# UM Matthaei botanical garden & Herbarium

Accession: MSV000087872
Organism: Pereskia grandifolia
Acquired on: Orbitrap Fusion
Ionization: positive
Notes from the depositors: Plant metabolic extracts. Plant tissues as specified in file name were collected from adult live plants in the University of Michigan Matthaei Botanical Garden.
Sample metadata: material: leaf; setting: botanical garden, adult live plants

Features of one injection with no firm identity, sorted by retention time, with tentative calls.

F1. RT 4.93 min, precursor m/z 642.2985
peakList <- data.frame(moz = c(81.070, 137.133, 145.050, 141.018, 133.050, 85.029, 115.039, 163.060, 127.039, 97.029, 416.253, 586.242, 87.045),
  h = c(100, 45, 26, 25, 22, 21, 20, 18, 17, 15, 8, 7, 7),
  annotation = c("C6H9+", "C10H17+", "C6H9O4+", "C6H5O4+", "C5H9O4+", "C4H5O2+", "C5H7O3+", "C6H11O5+", "C6H7O3+", "C5H5O2+", NA, NA, "C4H7O2+"))
Interpretation: Best ion formula, uncertain: C27H48NO16+. This scan alone may not settle the call. Confidence 0.67.

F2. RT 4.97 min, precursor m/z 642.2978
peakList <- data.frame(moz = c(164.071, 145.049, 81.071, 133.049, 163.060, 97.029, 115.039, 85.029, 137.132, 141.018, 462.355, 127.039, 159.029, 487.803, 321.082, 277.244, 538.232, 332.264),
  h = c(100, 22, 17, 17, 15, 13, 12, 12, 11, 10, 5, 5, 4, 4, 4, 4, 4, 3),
  annotation = c("C9H10NO2+", "C6H9O4+", "C6H9+", "C5H9O4+", "C6H11O5+", "C5H5O2+", "C5H7O3+", "C4H5O2+", "C10H17+", "C6H5O4+", NA, "C6H7O3+", NA, NA, NA, NA, NA, NA))
Interpretation: Best ion formula, uncertain: C27H48NO16+. Confidence 0.70.

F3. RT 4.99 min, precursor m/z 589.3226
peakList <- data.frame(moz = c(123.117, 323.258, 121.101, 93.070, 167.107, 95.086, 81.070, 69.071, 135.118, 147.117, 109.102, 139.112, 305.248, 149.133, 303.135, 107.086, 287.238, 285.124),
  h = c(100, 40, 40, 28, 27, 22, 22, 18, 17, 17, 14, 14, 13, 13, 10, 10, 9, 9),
  annotation = c("C9H15+", "C20H35O3+", "C9H13+", "C7H9+", "C10H15O2+", "C7H11+", "C6H9+", "C5H9+", "C10H15+", "C11H15+", "C8H13+", "C9H15O+", "C20H33O2+", "C11H17+", NA, "C8H11+", NA, NA))
Interpretation: Best ion formula, uncertain: C29H49O12+. This scan alone may not settle the call. Confidence 0.68.

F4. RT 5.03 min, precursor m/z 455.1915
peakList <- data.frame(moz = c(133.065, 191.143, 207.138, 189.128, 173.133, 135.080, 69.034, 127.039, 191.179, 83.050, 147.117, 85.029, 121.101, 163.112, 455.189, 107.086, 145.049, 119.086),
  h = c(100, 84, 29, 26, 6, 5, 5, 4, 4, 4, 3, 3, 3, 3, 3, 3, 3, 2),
  annotation = c("C9H9O+", "C13H19O+", "C13H19O2+", "C13H17O+", "C13H17+", "C9H11O+", "C4H5O+", "C6H7O3+", NA, NA, NA, NA, NA, NA, "C22H31O10+ precursor", NA, NA, NA))
Interpretation: Best ion formula, uncertain: C22H31O10+. Confidence 0.51.

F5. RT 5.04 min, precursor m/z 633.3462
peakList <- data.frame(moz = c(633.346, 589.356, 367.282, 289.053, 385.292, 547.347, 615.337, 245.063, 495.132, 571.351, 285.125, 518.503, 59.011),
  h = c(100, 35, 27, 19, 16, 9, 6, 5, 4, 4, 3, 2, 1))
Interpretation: Neutral losses: CO2 to 589.356, C3H2O3 to 547.347. Formula: undetermined. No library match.

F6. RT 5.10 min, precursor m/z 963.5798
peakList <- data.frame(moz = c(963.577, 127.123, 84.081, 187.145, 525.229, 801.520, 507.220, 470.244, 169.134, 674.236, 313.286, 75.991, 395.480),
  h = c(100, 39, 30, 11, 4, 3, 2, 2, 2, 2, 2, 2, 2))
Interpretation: Low-mass fragments fit 169.134 C9H17N2O+, 127.123 C7H15N2+, 84.081 C5H10N+. Formula: undetermined. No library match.

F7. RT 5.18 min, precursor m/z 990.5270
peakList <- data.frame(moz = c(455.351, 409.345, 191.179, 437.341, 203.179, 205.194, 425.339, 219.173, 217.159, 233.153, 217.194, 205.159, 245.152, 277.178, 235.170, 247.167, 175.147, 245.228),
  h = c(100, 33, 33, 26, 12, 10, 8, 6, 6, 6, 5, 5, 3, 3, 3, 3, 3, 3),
  annotation = c("C30H47O3+", "C29H45O+", "C14H23+", "C30H45O2+", "C15H23+", "C15H25+", NA, "C15H23O+", "C15H21O+", "C15H21O2+", "C16H25+", "C14H21O+", NA, NA, NA, NA, NA, NA))
Interpretation: Tentatively CC1(C)CCC2(C(=O)OC3OC(CO)C(O)C(O)C3O)CCC3(C)C(=CCC4C5(C)CCC(OC6OC(C(=O)O)C(O)C(O)C6OC6OC(CO)C(O)C(O)C6O)C(C)(CO)C5CCC43C)C2C1 or a related isomer (C48H76O20, [M+NH4]+). Class: Prenol lipids. Confidence 0.52.
Possible structures for C48H76O20 [M+NH4]+ (probability): CC1(C)CCC2(C(=O)OC3OC(CO)C(O)C(O)C3O)CCC3(C)C(=CCC4C5(C)CCC(OC6OC(C(=O)O)C(O)C(O)C6OC6OC(CO)C(O)C(O)C6O)C(C)(CO)C5CCC43C)C2C1, p=0.10 | CC1(C)CCC2(C(=O)OC3OC(CO)C(O)C(O)C3O)CCC3(C)C(=CCC4C5(C)CCC(OC6OC(C(=O)O)C(O)C(OC7OC(CO)C(O)C(O)C7O)C6O)C(C)(CO)C5CCC43C)C2C1, p=0.03 | something else, p=0.87

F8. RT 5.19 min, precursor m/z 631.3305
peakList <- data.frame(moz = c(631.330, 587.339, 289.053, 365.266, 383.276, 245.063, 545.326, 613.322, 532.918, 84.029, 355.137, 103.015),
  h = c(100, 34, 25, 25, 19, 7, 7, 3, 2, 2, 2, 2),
  annotation = c("C29H52NaO13+ precursor", "C28H52NaO11+", "C9H14NaO9+", "C20H38NaO4+", "C20H40NaO5+", "C8H14NaO7+", NA, NA, NA, NA, "C15H24NaO8+", "C5H4NaO+"))
Interpretation: Ion C29H52NaO13+, likely [M+Na]+ of C29H52O13; structure open. Confidence 0.74.

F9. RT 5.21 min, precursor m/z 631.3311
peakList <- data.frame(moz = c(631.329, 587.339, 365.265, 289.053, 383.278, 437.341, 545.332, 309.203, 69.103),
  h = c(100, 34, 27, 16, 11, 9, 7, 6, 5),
  annotation = c("C29H52NaO13+ precursor", "C28H52NaO11+", "C20H38NaO4+", "C9H14NaO9+", NA, NA, "C28H49O10+", "C16H30NaO4+", NA))
Interpretation: Ion C29H52NaO13+, likely [M+Na]+ of C29H52O13; structure open. Confidence 0.71.

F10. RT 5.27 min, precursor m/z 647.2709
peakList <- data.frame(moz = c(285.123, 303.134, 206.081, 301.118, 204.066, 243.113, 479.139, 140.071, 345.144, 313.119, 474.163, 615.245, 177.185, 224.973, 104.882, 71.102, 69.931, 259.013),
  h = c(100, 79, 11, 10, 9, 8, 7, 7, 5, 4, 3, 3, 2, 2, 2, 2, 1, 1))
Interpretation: The ion is C33H43O13+. This scan alone may not settle the call. Much of the strong signal is not assigned to this ion.

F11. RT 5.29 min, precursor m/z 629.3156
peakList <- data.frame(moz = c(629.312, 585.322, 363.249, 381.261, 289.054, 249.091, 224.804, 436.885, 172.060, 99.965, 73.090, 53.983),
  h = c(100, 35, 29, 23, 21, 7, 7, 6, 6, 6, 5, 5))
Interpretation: Best ion formula, uncertain: C29H50NaO13+.

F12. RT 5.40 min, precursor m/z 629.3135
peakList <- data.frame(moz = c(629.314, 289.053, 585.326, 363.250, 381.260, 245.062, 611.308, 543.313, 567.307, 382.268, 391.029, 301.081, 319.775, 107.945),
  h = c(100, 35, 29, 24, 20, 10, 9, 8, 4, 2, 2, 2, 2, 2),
  annotation = c("C29H50NaO13+ precursor", "C9H14NaO9+", "C28H50NaO11+", "C20H36NaO4+", "C20H38NaO5+", "C8H14NaO7+", NA, "C26H48NaO10+", NA, NA, NA, NA, NA, NA))
Interpretation: Ion C29H50NaO13+, likely [M+Na]+ of C29H50O13; structure open. Confidence 0.73.

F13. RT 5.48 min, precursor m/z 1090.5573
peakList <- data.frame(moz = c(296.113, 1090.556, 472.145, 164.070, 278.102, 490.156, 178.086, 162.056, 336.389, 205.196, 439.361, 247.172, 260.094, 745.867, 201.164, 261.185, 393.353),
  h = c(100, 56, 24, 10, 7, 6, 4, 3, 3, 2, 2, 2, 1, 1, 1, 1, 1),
  annotation = c("C14H18NO6+", "C56H84NO20+ precursor", "C20H26NO12+", "C9H10NO2+", "C14H16NO5+", NA, "C10H12NO2+", NA, NA, NA, NA, NA, NA, NA, NA, NA, NA))
Interpretation: Best ion formula, uncertain: C56H84NO20+. This scan alone may not settle the call. Confidence 0.76.

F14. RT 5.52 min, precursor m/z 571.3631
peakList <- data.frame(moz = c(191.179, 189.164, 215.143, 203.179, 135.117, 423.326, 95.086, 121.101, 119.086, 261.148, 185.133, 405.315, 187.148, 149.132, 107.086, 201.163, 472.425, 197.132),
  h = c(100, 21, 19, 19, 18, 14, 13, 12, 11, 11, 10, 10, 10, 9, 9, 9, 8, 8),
  annotation = c("C14H23+", "C14H21+", "C15H19O+", "C15H23+", "C10H15+", "C29H43O2+", "C7H11+", "C9H13+", "C9H11+", "C16H21O3+", "C14H17+", "C29H41O+", "C14H19+", "C11H17+", "C8H11+", "C15H21+", NA, "C15H17+"))
Interpretation: Ion C34H51O7+, likely [M+H]+ of C34H50O7; structure open. Class: Prenol lipids. Confidence 0.82.

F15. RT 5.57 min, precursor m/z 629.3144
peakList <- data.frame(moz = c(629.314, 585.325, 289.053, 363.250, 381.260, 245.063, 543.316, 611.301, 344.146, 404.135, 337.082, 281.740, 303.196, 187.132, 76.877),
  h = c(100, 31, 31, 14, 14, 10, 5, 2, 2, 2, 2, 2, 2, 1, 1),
  annotation = c("C29H50NaO13+ precursor", "C28H50NaO11+", "C9H14NaO9+", "C20H36NaO4+", "C20H38NaO5+", "C8H14NaO7+", "C28H47O10+", NA, NA, NA, NA, NA, "C19H27O3+", NA, NA))
Interpretation: Ion C29H50NaO13+, likely [M+Na]+ of C29H50O13; structure open. Confidence 0.73.

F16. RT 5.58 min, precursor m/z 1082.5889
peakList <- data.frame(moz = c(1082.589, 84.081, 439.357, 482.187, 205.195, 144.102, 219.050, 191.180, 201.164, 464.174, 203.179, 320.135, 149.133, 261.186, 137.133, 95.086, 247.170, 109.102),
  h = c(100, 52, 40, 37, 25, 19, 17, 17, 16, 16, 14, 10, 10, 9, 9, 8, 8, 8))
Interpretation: Low-mass fragments fit 149.133 C11H17+, 144.102 C7H14NO2+, 137.133 C10H17+. Formula: undetermined. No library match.

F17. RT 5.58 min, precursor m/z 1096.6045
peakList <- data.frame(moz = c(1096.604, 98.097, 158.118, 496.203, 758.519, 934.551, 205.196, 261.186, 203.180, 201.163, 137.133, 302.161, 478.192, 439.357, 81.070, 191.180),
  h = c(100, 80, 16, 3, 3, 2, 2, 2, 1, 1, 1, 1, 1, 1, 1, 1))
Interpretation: Low-mass fragments fit 158.118 C8H16NO2+, 98.097 C6H12N+. Formula: undetermined. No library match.

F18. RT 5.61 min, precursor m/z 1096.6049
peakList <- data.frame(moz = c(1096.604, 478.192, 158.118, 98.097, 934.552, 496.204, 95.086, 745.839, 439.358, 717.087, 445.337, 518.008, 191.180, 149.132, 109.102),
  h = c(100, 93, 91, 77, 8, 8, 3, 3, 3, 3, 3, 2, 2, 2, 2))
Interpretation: Low-mass fragments fit 158.118 C8H16NO2+, 98.097 C6H12N+. Formula: undetermined. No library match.

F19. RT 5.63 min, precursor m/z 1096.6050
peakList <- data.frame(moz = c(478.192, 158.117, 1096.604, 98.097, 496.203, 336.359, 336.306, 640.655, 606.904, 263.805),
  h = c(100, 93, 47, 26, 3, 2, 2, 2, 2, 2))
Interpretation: Best ion formula, uncertain: C53H92NO22+. The selected precursor is its M+2 isotope peak. Confidence 0.73.

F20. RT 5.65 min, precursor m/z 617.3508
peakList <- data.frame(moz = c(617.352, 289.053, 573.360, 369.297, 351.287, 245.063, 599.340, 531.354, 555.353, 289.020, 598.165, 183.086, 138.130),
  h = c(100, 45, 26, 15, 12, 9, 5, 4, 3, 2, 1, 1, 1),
  annotation = c("C29H54NaO12+ precursor", "C9H14NaO9+", "C28H54NaO10+", "C20H42NaO4+", "C20H40NaO3+", "C8H14NaO7+", "C29H52NaO11+", "C28H51O9+", NA, NA, NA, NA, NA))
Interpretation: Ion C29H54NaO12+, likely [M+Na]+ of C29H54O12; structure open. Confidence 0.88.

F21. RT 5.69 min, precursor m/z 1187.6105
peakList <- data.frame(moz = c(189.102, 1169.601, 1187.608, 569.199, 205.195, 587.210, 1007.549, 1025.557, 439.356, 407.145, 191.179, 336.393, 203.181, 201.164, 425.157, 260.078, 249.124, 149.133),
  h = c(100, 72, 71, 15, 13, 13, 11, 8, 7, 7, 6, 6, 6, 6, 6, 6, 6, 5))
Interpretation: Neutral losses: H2O to 1169.601, C6H12O6 to 1007.549. Low-mass fragments fit 149.133 C11H17+. Formula: undetermined. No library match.

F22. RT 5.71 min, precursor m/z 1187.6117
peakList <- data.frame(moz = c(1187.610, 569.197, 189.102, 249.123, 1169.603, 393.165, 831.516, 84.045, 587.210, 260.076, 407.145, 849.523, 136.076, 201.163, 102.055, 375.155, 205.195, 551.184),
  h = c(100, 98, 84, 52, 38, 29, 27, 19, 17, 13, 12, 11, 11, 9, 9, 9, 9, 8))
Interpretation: Neutral losses: H2O to 1169.603. Low-mass fragments fit 136.076 C8H10NO+, 84.045 C4H6NO+. Formula: undetermined. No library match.

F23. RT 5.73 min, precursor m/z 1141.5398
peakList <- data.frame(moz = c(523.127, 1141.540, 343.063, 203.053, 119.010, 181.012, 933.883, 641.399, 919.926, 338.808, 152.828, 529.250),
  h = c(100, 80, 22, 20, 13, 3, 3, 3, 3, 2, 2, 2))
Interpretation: The ion is C54H86NaO24+.

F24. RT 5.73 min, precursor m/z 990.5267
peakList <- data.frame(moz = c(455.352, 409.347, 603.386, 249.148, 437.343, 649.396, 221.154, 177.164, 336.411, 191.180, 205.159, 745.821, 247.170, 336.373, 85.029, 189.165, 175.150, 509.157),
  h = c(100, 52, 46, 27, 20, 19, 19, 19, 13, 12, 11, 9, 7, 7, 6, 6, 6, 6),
  annotation = c("C30H47O3+", "C29H45O+", NA, "C15H21O3+", NA, "C36H57O10+", "C14H21O2+", "C13H21+", NA, "C14H23+", "C14H21O+", NA, "C16H23O2+", NA, "C4H5O2+", "C14H21+", NA, NA))
Interpretation: Tentatively CC1(C)CCC2(C(=O)OC3OC(CO)C(O)C(O)C3O)CCC3(C)C(=CCC4C5(C)CCC(OC6OC(C(=O)O)C(O)C(O)C6OC6OC(CO)C(O)C(O)C6O)C(C)(CO)C5CCC43C)C2C1 or a related isomer (C48H76O20, [M+NH4]+). Confidence 0.51.
Possible structures for C48H76O20 [M+NH4]+ (probability): CC1(C)CCC2(C(=O)OC3OC(CO)C(O)C(O)C3O)CCC3(C)C(=CCC4C5(C)CCC(OC6OC(C(=O)O)C(O)C(O)C6OC6OC(CO)C(O)C(O)C6O)C(C)(CO)C5CCC43C)C2C1, p=0.05 | Calendasaponin B, CC1(C)CCC2(C(=O)OC3OC(CO)C(O)C(O)C3O)C(O)CC3(C)C(=CCC4C5(C)CCC(OC6OC(C(=O)O)C(O)C(OC7OC(CO)C(O)C(O)C7O)C6O)C(C)(C)C5CCC43C)C2C1, p=0.05 | something else, p=0.90

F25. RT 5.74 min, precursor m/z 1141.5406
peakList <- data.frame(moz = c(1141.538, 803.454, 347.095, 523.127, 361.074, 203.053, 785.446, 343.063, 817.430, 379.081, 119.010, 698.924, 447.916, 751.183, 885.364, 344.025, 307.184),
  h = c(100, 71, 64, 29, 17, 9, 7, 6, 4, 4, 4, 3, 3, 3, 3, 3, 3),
  annotation = c("C54H86NaO24+ precursor", "C42H68NaO13+", "C12H20NaO10+", NA, "C12H18NaO11+", "C6H12NaO6+", NA, "C12H16NaO10+", NA, "C21H15O7+", "C5H4NaO2+", NA, NA, NA, NA, NA, NA))
Interpretation: Tentatively CC1(C)CCC2(C(=O)OC3OC(CO)C(O)C(O)C3O)CCC3(C)C(=CCC4C5(C)CCC(OC6OC(C(=O)O)C(O)C(O)C6OC6OC(CO)C(OC7OC(CO)C(O)C(O)C7O)C(O)C6O)C(C)(C)C5CCC43C)C2C1 or a related isomer (C54H86O24, [M+Na]+). Class: Prenol lipids. Confidence 0.52.
